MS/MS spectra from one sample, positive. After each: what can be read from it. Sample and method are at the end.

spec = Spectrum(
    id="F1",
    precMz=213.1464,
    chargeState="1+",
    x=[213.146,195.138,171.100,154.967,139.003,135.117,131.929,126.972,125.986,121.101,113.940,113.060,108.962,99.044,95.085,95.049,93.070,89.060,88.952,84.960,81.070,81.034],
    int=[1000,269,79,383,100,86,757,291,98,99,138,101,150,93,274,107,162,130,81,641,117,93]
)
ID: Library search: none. No confident formula. By mass alone: 89.060 C4H9O2+. Observed at 9.4 min.

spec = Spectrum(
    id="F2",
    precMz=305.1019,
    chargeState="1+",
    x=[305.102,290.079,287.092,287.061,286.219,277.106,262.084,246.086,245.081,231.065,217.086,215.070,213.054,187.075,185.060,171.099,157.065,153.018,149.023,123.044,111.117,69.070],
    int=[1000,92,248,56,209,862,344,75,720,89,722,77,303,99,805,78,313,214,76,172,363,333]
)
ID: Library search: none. No confident formula. By mass alone: 111.117 C8H15+, 69.070 C5H9+. Observed at 9.4 min.

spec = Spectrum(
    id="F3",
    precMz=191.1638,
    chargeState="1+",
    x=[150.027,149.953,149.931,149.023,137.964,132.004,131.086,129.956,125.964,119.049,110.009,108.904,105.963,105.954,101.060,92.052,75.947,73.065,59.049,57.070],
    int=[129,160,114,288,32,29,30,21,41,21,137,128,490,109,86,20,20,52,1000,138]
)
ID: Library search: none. No confident formula. By mass alone: 59.049 C3H7O+, 57.070 C4H9+. Observed at 9.4 min.

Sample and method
The study covers: Bacteria, Fungi
MS platform: Q Exactive Plus
Study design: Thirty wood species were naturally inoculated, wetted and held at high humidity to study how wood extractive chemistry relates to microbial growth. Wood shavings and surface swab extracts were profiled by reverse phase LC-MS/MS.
This injection: material: surface swab extract (ethanol) of wetted wood coupon; extract: ethanol swab extract; method: reverse phase LC-MS/MS, Q Exactive Plus
Title: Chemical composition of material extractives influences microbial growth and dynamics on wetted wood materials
Tags: metabolomics, built environment, wood
MassIVE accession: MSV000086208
